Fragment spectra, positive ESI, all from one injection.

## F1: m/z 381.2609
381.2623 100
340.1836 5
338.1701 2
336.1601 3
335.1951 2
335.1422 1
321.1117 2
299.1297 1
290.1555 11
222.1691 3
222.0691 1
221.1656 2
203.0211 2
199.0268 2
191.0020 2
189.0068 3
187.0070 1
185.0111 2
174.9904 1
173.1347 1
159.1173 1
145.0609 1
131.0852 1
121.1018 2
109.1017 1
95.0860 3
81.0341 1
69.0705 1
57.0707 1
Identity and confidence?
Best ion formula, uncertain: C20H38NaO5+. Another ion of the same compound would help confirm this. RT 13.1 min.

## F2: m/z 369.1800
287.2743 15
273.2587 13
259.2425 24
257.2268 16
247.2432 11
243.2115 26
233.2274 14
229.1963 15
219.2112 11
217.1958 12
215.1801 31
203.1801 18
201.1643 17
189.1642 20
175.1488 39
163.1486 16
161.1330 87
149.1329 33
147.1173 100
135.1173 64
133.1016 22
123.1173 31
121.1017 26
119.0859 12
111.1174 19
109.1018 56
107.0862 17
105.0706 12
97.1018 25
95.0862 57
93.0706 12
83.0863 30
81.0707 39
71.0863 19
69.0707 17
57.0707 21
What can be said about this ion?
By mass alone: 163.1486 C12H19+, 161.1330 C12H17+, 149.1329 C11H17+, 147.1173 C11H15+, 135.1173 C10H15+, 133.1016 C10H13+, 123.1173 C9H15+, 121.1017 C9H13+, 119.0859 C9H11+, 111.1174 C8H15+, 109.1018 C8H13+, 107.0862 C8H11+, 105.0706 C8H9+, 97.1018 C7H13+, 95.0862 C7H11+, 93.0706 C7H9+, 83.0863 C6H11+, 81.0707 C6H9+, 71.0863 C5H11+, 69.0707 C5H9+. Candidate ion formulas, none certain: C21H25N2O4+ (score 0.28, explains 88%). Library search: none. RT 13.1 min.

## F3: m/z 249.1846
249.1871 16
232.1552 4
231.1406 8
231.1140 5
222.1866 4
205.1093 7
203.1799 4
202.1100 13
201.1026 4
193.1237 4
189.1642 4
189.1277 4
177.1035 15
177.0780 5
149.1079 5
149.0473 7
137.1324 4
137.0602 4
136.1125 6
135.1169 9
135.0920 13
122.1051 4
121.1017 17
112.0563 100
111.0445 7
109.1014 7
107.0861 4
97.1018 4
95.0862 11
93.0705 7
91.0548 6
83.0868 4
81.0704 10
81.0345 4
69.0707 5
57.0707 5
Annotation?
Composition C16H25O2+; not identified further. A better scan would help confirm this. RT 13.1 min.

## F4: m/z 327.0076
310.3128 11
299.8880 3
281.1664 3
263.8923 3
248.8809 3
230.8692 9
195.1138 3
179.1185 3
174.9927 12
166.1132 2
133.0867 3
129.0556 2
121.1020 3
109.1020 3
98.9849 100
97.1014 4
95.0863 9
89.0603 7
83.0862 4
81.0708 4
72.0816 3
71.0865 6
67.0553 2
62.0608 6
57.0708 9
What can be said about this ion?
Composition C9H19Cl3O4P+; not identified further. RT 13.1 min.

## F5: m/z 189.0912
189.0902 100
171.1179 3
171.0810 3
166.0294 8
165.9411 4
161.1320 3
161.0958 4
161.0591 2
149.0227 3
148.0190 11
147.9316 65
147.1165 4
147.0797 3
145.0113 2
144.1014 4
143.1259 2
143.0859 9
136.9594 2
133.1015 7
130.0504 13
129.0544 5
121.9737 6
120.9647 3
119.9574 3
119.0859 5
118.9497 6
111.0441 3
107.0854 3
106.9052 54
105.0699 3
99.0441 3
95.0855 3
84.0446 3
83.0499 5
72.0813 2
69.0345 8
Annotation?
Neutral losses: CH2O2 to 143.0859. By mass alone: 143.0859 C11H11+, 133.1015 C10H13+, 119.0859 C9H11+, 111.0441 C6H7O2+, 105.0699 C8H9+, 83.0499 C5H7O+. No confident formula. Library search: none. RT 13.1 min.

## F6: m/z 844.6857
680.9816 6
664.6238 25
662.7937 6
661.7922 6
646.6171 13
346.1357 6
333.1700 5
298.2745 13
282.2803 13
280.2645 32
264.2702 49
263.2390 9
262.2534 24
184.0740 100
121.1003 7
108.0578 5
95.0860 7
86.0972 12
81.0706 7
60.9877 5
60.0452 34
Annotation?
By mass alone: 95.0860 C7H11+, 86.0972 C5H12N+, 81.0706 C6H9+. No confident formula. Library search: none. RT 13.1 min.

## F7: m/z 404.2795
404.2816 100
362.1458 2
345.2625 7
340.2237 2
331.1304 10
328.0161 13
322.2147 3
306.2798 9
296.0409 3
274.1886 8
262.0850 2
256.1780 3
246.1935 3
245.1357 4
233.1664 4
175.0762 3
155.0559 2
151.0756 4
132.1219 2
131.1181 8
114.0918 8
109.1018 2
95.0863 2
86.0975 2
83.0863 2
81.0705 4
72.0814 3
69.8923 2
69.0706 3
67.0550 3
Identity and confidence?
By mass alone: 131.1181 C6H15N2O+, 114.0918 C6H12NO+, 109.1018 C8H13+, 95.0863 C7H11+, 83.0863 C6H11+, 81.0705 C6H9+, 72.0814 C4H10N+, 69.0706 C5H9+, 67.0550 C5H7+. No confident formula. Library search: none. RT 13.1 min.

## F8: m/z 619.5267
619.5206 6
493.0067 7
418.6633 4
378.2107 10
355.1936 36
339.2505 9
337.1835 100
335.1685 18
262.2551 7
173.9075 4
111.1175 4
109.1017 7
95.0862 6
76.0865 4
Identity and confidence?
By mass alone: 109.1017 C8H13+, 95.0862 C7H11+. No confident formula. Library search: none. RT 13.1 min.

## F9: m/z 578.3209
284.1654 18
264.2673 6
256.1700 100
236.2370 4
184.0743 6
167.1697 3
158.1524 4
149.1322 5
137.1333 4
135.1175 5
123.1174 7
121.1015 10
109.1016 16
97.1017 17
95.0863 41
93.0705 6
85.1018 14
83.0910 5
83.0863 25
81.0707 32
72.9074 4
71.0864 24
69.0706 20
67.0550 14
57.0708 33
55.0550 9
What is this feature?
By mass alone: 135.1175 C10H15+, 123.1174 C9H15+, 121.1015 C9H13+, 109.1016 C8H13+, 97.1017 C7H13+, 95.0863 C7H11+, 93.0705 C7H9+, 85.1018 C6H13+, 83.0863 C6H11+, 81.0707 C6H9+, 69.0706 C5H9+, 67.0550 C5H7+, 55.0550 C4H7+. No confident formula. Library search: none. RT 13.1 min.

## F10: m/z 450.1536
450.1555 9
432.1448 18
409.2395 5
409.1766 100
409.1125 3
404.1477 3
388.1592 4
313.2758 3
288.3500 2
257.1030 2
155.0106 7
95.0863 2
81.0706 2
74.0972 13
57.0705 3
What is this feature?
Candidate ion formulas, none certain: C24H24F3KN3+ (score 0.81, explains 70%). The first would be C24H24F3N3 as [M+K]+. If C24H24F3KN3+: assigned ions: 388.1592 C22H24FKN3+, 155.0106 C8H2F3+, 74.0972 C4H12N+. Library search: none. RT 13.2 min.

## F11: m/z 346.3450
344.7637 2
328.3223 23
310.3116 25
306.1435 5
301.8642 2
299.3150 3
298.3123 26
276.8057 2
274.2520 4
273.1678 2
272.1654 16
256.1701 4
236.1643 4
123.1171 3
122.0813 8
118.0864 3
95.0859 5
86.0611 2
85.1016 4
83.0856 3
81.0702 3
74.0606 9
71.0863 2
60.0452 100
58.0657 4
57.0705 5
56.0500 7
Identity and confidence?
By mass alone: 122.0813 C4H12NO3+, 74.0606 C3H8NO+, 57.0705 C4H9+, 56.0500 C3H6N+. No confident formula. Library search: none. RT 13.2 min.

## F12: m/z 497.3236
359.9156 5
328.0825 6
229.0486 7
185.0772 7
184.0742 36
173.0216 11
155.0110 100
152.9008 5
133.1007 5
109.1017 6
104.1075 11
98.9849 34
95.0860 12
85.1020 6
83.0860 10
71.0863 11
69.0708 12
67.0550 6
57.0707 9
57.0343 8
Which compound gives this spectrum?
By mass alone: 109.1017 C8H13+, 104.1075 C5H14NO+, 95.0860 C7H11+, 85.1020 C6H13+, 83.0860 C6H11+, 71.0863 C5H11+, 67.0550 C5H7+. No confident formula. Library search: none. RT 13.2 min.

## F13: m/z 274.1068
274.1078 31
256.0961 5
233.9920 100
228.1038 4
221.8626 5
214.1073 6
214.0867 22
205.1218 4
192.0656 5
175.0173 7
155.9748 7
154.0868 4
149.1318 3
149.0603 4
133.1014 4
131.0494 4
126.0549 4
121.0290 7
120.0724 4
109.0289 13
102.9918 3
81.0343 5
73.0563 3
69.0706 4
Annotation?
Neutral losses: C2H4O2 to 214.0867. By mass alone: 109.0289 C6H5O2+. No confident formula. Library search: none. RT 13.2 min.

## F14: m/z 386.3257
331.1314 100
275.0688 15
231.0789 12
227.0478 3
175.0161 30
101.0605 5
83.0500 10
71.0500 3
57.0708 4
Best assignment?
Best ion formula, uncertain: C22H44NO4+. A better scan would help confirm this. Much of the strong signal is not assigned to this ion. RT 13.2 min.

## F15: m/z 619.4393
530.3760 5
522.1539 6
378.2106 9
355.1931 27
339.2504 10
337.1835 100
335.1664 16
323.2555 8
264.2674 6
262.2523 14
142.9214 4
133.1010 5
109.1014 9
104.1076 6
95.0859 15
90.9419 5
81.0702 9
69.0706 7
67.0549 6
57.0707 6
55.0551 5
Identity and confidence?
By mass alone: 109.1014 C8H13+, 104.1076 C5H14NO+, 95.0859 C7H11+, 81.0702 C6H9+, 69.0706 C5H9+, 67.0549 C5H7+. No confident formula. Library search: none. RT 13.3 min.

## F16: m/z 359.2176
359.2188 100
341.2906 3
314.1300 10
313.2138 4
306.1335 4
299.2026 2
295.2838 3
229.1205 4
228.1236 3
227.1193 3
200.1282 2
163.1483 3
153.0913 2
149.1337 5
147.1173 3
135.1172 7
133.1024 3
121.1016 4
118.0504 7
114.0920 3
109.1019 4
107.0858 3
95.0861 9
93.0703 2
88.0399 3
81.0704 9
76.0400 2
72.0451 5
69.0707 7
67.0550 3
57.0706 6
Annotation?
Neutral losses: CH2O2 to 313.2138. By mass alone: 149.1337 C11H17+, 147.1173 C11H15+, 135.1172 C10H15+, 121.1016 C9H13+, 118.0504 C4H8NO3+, 114.0920 C6H12NO+, 109.1019 C8H13+, 107.0858 C8H11+, 95.0861 C7H11+, 93.0703 C7H9+, 88.0399 C3H6NO2+, 81.0704 C6H9+, 76.0400 C2H6NO2+, 72.0451 C3H6NO+, 69.0707 C5H9+, 67.0550 C5H7+, 57.0706 C4H9+. No confident formula. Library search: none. RT 13.3 min.

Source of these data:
Source given for the study: cereal vinegar sediment (food)
Instrument: Q Exactive HF-X
Run details: method: positive mode, HSS T3, Q Exactive HF-X; material: cereal vinegar sediment; extract: 80% methanol
Title: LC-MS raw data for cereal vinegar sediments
Tags: cereal vinegar sediment, LC-MS
